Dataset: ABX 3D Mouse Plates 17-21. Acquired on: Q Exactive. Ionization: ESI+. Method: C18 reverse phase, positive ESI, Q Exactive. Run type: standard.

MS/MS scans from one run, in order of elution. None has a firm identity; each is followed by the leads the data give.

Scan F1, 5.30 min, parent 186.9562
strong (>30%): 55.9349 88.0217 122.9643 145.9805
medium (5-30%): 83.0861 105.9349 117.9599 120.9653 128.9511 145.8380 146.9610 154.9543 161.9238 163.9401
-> Likely inorganic or metal-containing ion. Confidence 0.80.

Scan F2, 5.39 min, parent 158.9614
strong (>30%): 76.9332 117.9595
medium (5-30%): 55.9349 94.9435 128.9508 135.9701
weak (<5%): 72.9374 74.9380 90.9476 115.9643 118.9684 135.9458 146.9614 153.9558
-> Likely inorganic or metal-containing ion. Confidence 0.80.

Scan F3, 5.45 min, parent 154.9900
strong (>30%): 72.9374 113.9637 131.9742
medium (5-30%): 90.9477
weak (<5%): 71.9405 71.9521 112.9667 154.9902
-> Likely inorganic or metal-containing ion. Confidence 0.80.
